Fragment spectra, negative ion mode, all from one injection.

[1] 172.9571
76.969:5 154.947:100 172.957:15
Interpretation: Likely inorganic or metal-containing ion. This scan alone may not settle the call. Retention 22.7 min.

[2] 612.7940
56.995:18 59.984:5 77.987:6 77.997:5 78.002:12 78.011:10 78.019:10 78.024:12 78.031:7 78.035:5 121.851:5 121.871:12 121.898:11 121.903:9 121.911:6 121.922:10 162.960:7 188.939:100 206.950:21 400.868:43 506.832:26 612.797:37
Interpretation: Likely inorganic or metal-containing ion. Retention 24.6 min.

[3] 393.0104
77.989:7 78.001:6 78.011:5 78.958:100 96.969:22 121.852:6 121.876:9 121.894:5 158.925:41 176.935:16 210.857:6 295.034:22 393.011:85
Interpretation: Likely inorganic or metal-containing ion. Retention 13.9 min.

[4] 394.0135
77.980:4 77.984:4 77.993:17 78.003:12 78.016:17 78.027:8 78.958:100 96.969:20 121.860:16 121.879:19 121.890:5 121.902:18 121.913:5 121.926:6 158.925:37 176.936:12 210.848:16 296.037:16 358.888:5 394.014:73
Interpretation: Likely inorganic or metal-containing ion. Retention 14.0 min.

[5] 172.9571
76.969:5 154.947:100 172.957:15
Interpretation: Likely inorganic or metal-containing ion. This scan alone may not settle the call. Retention 18.8 min.

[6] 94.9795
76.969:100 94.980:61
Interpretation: Likely inorganic or metal-containing ion. Retention 16.7 min.

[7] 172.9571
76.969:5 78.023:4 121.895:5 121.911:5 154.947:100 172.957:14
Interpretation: Likely inorganic or metal-containing ion. This scan alone may not settle the call. Retention 17.5 min.

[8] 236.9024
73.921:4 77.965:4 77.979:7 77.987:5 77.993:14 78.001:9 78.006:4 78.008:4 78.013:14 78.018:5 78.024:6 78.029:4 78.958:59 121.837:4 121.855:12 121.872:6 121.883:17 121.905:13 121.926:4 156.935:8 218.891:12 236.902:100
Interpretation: Likely inorganic or metal-containing ion. Retention 14.6 min.

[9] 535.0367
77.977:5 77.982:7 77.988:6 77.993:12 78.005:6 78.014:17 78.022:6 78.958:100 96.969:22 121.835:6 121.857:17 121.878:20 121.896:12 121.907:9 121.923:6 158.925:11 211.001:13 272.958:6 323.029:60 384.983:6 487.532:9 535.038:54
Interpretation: The ion is C14H21N2O16P2-. This scan alone may not settle the call. Retention 13.7 min.

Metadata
Organism or sample type: Mus musculus
Instrument: Thermo Q Exactive HF hybrid Orbitrap
Preparation in this study: Cell pellets extracted with 80% methanol plus amino acid standards, bead homogenized, dried, reconstituted in water; ZIC-pHILIC column, Q Exactive HF, polarity switching data-dependent acquisition.
Run details: material: cultured cells; treatment: DRP-104 (sirpiglenastat, DON pro-drug); chromatography: HILIC; SeQuant ZIC- pHILIC (150 x 2.1mm, 5um)
Study: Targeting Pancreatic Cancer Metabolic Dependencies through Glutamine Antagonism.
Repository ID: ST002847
